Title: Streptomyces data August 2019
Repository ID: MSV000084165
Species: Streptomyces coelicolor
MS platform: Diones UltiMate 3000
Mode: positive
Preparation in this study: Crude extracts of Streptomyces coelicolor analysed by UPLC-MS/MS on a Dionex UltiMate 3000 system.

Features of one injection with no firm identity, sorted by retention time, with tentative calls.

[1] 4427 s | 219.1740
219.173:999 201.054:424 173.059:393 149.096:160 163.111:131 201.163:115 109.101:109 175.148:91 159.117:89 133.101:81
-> Precursor loses H2O to 201.163, C4H8 to 163.111. Fragments with one fitting formula: 159.117 C12H15+, 133.101 C10H13+, 109.101 C8H13+.

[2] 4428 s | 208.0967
120.081:999[C8H10N+] 166.086:355[C9H12NO2+] 162.090:156[C10H12NO+] 84.960:53 136.075:50[C8H10NO+] 148.075:19 107.050:17 190.122:17 102.970:16 143.996:16
-> [M+H]+ of C11H13NO3; best candidate, uncertain: N-acetylphenylalanine, CC(=O)NC(Cc1ccccc1)C(=O)O. Likely class: Carboxylic acids and derivatives.
Chance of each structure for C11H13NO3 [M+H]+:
  0.61 N-acetylphenylalanine, CC(=O)NC(Cc1ccccc1)C(=O)O
  0.39 not listed

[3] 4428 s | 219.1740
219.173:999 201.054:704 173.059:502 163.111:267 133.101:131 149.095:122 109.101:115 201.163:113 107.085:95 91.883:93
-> Precursor loses H2O to 201.163, C4H8 to 163.111. Fragments with one fitting formula: 133.101 C10H13+, 109.101 C8H13+, 107.085 C8H11+.

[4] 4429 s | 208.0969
120.081:999[C8H10N+] 166.086:322[C9H12NO2+] 162.090:122[C10H12NO+] 84.960:47 136.076:31 190.122:20 107.049:19 148.074:19 143.997:18 103.054:14
-> [M+H]+ of C11H13NO3; best candidate, uncertain: N-acetylphenylalanine, CC(=O)NC(Cc1ccccc1)C(=O)O.
Chance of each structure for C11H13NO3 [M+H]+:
  0.61 N-acetylphenylalanine, CC(=O)NC(Cc1ccccc1)C(=O)O
  0.39 not listed

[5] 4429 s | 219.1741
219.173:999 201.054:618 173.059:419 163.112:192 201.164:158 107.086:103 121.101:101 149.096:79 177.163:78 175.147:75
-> Precursor loses H2O to 201.164, C2H2O to 177.163, C4H8 to 163.112. Fragments with one fitting formula: 163.112 C11H15O+, 121.101 C9H13+, 107.086 C8H11+.

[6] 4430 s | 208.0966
120.081:999[C8H10N+] 166.086:241[C9H12NO2+] 162.091:112[C10H12NO+] 84.960:39 136.075:26 190.122:20 137.151:12 110.150:11
-> [M+H]+ of C11H13NO3; best candidate, uncertain: N-acetylphenylalanine, CC(=O)NC(Cc1ccccc1)C(=O)O.
Chance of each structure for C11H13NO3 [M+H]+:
  0.61 N-acetylphenylalanine, CC(=O)NC(Cc1ccccc1)C(=O)O
  0.39 not listed

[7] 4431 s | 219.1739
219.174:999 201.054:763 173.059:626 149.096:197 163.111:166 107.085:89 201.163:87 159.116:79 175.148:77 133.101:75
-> Ion C15H23O+, likely [M+H]+ of C15H22O; structure open. Much of the strong signal is not assigned to this ion.

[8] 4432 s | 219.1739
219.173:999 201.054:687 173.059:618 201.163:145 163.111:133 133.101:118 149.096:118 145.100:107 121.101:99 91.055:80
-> Ion C15H23O+, likely [M+H]+ of C15H22O; structure open.

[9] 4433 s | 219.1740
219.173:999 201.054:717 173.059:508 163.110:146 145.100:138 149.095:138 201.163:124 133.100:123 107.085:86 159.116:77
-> Ion C15H23O+, likely [M+H]+ of C15H22O; structure open.

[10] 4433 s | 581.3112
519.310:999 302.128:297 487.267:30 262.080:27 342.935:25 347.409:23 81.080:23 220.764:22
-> Candidate ion formulas, none certain: C34H45O8+, score 0.19.

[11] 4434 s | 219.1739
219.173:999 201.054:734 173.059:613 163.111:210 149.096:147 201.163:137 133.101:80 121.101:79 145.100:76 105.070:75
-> Ion C15H23O+, likely [M+H]+ of C15H22O; structure open.

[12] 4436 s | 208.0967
120.081:999[C8H10N+] 166.086:249[C9H12NO2+] 162.091:123[C10H12NO+] 84.960:33 136.075:27 208.098:18[C11H14NO3+ precursor] 91.883:14 103.132:14 112.846:14 143.997:13
-> [M+H]+ of C11H13NO3; best candidate, uncertain: N-acetylphenylalanine, CC(=O)NC(Cc1ccccc1)C(=O)O.
Chance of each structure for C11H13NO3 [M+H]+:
  0.61 N-acetylphenylalanine, CC(=O)NC(Cc1ccccc1)C(=O)O
  0.39 not listed

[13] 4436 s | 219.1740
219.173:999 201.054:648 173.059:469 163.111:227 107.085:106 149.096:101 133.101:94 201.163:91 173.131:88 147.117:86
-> Ion C15H23O+, likely [M+H]+ of C15H22O; structure open.

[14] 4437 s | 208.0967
120.081:999[C8H10N+] 166.086:312[C9H12NO2+] 162.091:156[C10H12NO+] 84.960:33 136.075:28 102.971:19 103.054:18 148.076:16 55.078:14
-> [M+H]+ of C11H13NO3; best candidate, uncertain: N-acetylphenylalanine, CC(=O)NC(Cc1ccccc1)C(=O)O.
Chance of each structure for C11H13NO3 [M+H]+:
  0.61 N-acetylphenylalanine, CC(=O)NC(Cc1ccccc1)C(=O)O
  0.39 not listed

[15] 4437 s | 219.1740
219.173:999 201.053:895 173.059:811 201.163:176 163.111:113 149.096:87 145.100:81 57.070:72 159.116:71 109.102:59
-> Ion C15H23O+, likely [M+H]+ of C15H22O; structure open. Much of the strong signal is not assigned to this ion.
